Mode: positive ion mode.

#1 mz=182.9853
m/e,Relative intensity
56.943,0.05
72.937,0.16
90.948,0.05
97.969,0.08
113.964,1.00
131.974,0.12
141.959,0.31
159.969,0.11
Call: Likely inorganic or metal-containing ion. Observed at 297 s.

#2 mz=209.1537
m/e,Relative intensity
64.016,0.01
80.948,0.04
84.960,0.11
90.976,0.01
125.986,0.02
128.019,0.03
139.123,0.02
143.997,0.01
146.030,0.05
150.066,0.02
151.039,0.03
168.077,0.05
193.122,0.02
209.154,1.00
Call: Best ion formula, uncertain: C13H21O2+. This spectrum alone may not be enough to confirm it. Observed at 299 s.

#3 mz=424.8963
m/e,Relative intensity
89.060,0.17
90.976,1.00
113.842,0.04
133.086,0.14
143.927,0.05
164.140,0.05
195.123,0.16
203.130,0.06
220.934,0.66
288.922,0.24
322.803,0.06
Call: Low-mass fragments fit 133.086 C6H13O3+, 89.060 C4H9O2+. Possible markers: 89.060 (polyethylene glycol unit). No formula scored well. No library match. Observed at 300 s.

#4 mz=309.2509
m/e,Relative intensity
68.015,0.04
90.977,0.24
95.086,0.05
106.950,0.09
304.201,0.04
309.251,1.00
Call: Best ion formula, uncertain: C16H34N2NaO2+. This ion alone may not settle the call. Observed at 300 s.

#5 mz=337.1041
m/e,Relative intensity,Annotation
52.018,0.04,
57.070,0.10,C4H9+
61.948,0.04,
71.086,0.25,C5H11+
85.101,0.13,C6H13+
89.060,0.64,
90.977,0.07,
133.086,0.30,
195.123,0.17,
196.125,0.05,
222.941,0.06,
321.263,0.20,
337.104,1.00,precursor
Call: Tentatively Diethylene glycol dibenzoate, O=C(OCCOCCOC(=O)c1ccccc1)c1ccccc1 (C18H18O5, [M+Na]+). This ion alone may not settle the call. Observed at 302 s.

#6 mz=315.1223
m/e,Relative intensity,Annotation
64.978,0.07,
86.097,0.04,
92.966,0.05,
105.033,0.12,C7H5O+
143.082,0.05,
146.868,0.06,
149.060,1.00,C9H9O2+
150.063,0.10,
151.037,0.05,
275.209,0.21,
292.734,0.06,
Call: Ion C18H19O5+, likely [M+H]+ of C18H18O5; structure open. This scan alone may not settle the call. Observed at 303 s.
Ranked candidates for C18H18O5 [M+H]+: Diethylene glycol dibenzoate, O=C(OCCOCCOC(=O)c1ccccc1)c1ccccc1 (26%); none of these (74%)

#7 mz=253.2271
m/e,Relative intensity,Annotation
69.070,0.08,C5H9+
73.040,0.13,C2H5N2O+
83.086,0.08,C6H11+
95.085,0.15,C7H11+
109.101,0.15,C8H13+
123.117,0.09,C9H15+
127.087,0.07,C6H11N2O+
137.133,0.07,C10H17+
154.159,0.08,C10H20N+ (C5H9NO lost)
183.149,0.09,C10H19N2O+ (C5H10 lost)
193.195,0.11,C14H25+ (CH4N2O lost)
210.221,0.36,C14H28N+ (HNCO lost)
227.977,0.05,
253.227,1.00,precursor
Call: Best ion formula, uncertain: C15H29N2O+. Observed at 305 s.

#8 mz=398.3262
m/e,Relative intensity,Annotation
60.081,0.11,C3H10N+
64.978,0.04,
85.028,1.00,C4H5O2+
398.326,0.34,precursor
Call: Probably CAR 16:1, C23H44NO4, as [M]+. Observed at 305 s.

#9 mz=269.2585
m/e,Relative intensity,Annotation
61.040,0.10,
69.070,0.15,C5H9+
73.040,0.61,C2H5N2O+
83.086,0.10,C6H11+
90.977,0.05,
97.101,0.11,C7H13+
102.133,0.05,
109.101,0.07,C8H13+
111.117,0.06,C8H15+
123.117,0.06,C9H15+
140.009,0.05,
226.253,0.12,C15H32N+ (HNCO lost)
253.195,0.05,
269.258,1.00,precursor
Call: Ion C16H33N2O+, likely [M+H]+ of C16H32N2O; structure open. Observed at 306 s.

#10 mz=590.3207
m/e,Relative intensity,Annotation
70.030,0.05,C3H4NO+
86.096,0.19,C5H12N+
91.890,0.08,
93.070,0.07,C7H9+
104.107,1.00,C5H14NO+
146.982,0.11,C2H5NaO4P+
360.827,0.07,
412.505,0.06,
417.796,0.06,
481.139,0.06,
Call: Tentatively the lipid LPC 22:6 (C30H50NO7P, [M+Na]+). Observed at 307 s.

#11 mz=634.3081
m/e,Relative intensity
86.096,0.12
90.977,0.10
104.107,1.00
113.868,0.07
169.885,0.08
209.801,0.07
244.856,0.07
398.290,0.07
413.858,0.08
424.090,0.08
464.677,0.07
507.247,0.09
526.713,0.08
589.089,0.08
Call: Low-mass fragments fit 104.107 C5H14NO+, 86.096 C5H12N+. Possible markers: 104.107 (choline). No formula scored well. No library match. Observed at 307 s.

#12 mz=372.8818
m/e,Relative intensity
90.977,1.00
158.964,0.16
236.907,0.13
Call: Likely inorganic or metal-containing ion. Observed at 308 s.

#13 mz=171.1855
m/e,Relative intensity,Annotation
72.045,0.05,
72.081,0.05,C4H10N+ (C6H13N lost)
88.953,0.22,
89.071,0.08,
100.112,1.00,C6H14N+ (C4H9N lost)
101.115,0.06,
128.143,0.06,C8H18N+ (C2H5N lost)
130.061,0.05,
142.146,0.05,
171.185,0.06,precursor
Call: Ion C10H23N2+, likely [M+H]+ of C10H22N2; structure open. Observed at 309 s.

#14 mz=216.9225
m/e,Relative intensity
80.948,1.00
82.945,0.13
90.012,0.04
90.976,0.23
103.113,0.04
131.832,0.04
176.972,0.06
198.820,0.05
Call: Probably not a sample metabolite as such: salt cluster ion, C2O2ClF3Na3+. Observed at 309 s.

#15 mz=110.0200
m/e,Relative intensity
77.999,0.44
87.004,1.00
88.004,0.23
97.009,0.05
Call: Probably not a sample metabolite as such: magnesium adduct ion, MgC2H4N3O+. Observed at 309 s.

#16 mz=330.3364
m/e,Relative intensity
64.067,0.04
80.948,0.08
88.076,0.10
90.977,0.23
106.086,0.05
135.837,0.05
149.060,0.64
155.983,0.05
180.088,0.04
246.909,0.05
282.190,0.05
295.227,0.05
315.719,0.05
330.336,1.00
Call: Composition C20H44NO2+; not identified further. This scan alone may not settle the call. Observed at 310 s.

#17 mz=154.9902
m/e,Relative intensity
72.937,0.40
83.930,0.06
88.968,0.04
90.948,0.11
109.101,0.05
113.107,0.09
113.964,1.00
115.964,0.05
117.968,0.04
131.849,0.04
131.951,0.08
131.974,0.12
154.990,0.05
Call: Likely inorganic or metal-containing ion. Observed at 310 s.

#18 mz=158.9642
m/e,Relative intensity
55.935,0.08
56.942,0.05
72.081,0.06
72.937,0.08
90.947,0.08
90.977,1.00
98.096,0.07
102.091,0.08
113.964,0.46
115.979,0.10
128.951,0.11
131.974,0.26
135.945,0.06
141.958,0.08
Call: Likely inorganic or metal-containing ion. Observed at 313 s.

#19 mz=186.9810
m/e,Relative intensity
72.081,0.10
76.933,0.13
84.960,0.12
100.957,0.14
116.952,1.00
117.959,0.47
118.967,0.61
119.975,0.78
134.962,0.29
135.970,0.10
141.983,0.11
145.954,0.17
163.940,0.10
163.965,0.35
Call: Likely inorganic or metal-containing ion. Observed at 313 s.

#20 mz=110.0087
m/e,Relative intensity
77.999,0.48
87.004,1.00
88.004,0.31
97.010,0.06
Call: Probably not a sample metabolite as such: magnesium adduct ion, MgC3H4NO2+. Observed at 314 s.

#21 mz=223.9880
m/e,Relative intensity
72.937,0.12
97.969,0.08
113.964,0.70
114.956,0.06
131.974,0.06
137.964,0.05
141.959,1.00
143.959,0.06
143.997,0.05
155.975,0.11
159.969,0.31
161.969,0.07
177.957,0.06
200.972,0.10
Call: Likely inorganic or metal-containing ion. Observed at 316 s.

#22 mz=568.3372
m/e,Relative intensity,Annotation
86.096,0.28,C5H12N+
104.107,1.00,C5H14NO+
105.110,0.06,
125.000,0.08,C2H6O4P+
146.982,0.17,
184.073,0.86,C5H15NO4P+
259.746,0.04,
287.146,0.04,
442.116,0.05,
461.054,0.04,
484.723,0.04,
509.264,0.06,C27H42O7P+ (C3H9N lost)
529.201,0.05,
558.649,0.05,
Call: Probably LPC 22:6, C30H50NO7P, as [M+H]+. This scan alone may not settle the call. Observed at 317 s.

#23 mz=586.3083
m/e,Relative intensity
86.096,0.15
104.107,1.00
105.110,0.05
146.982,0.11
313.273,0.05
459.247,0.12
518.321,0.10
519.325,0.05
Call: Low-mass fragments fit 104.107 C5H14NO+, 86.096 C5H12N+. Possible markers: 104.107 (choline). No formula scored well. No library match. Observed at 318 s.

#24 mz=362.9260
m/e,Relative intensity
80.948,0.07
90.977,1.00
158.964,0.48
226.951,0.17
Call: Probably not a sample metabolite as such: salt cluster ion, C5H5O10Na6+. Observed at 319 s.

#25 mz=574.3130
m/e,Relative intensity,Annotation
67.054,0.27,C5H7+
79.054,0.33,C6H7+
81.070,0.24,C6H9+
91.054,0.29,C7H7+
93.070,0.29,C7H9+
95.085,0.18,C7H11+
105.070,0.24,C8H9+
107.086,0.17,C8H11+
119.085,0.22,C9H11+
131.086,0.15,C10H11+
133.101,0.14,C10H13+
145.101,0.13,C11H13+
385.273,1.00,C25H37O3+
386.276,0.27,
Call: Tentatively the lipid LPG 22:6 (C28H45O9P, [M+NH4]+). Observed at 320 s.

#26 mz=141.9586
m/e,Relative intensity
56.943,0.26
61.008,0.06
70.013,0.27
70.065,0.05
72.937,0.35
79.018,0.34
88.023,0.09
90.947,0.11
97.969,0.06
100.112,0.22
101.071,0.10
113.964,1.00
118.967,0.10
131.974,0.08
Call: Likely inorganic or metal-containing ion. Observed at 320 s.

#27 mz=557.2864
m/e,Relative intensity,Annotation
67.054,0.69,C5H7+
79.054,0.46,C6H7+
81.070,0.27,C6H9+
91.054,0.62,C7H7+
93.070,0.60,C7H9+
95.085,0.35,C7H11+
98.984,0.30,H4O4P+
105.070,0.37,C8H9+
107.085,0.24,C8H11+
117.070,0.28,C9H9+
119.086,0.31,C9H11+
131.086,0.35,C10H11+
385.273,1.00,C25H37O3+
386.276,0.26,
Call: Tentatively the lipid LPG 22:6 (C28H45O9P, [M+H]+). Observed at 321 s.

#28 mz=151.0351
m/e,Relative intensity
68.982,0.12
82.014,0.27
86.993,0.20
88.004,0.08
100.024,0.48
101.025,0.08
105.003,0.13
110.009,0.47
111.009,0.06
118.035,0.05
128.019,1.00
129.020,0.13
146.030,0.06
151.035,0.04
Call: Probably not a sample metabolite as such: magnesium adduct ion, MgC5H7N2O2+. Observed at 322 s.

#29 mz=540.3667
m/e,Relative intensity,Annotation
64.978,0.06,
86.096,0.12,C5H12N+
89.060,0.04,C4H9O2+
104.107,1.00,C5H14NO+
105.110,0.06,
125.000,0.06,C2H6O4P+
184.073,0.52,C5H15NO4P+
200.952,0.10,
378.134,0.05,
399.682,0.05,
Call: Tentatively the lipid LPC 18:0;O (C26H54NO8P, [M+H]+). Observed at 322 s.

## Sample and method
Species: Mus sp.
Mass spectrometer: Q Exactive
Preparation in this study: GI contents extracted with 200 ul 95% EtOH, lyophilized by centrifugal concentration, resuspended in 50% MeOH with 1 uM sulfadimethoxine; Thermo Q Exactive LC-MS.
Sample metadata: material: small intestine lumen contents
Study: Mice GI lumen contents
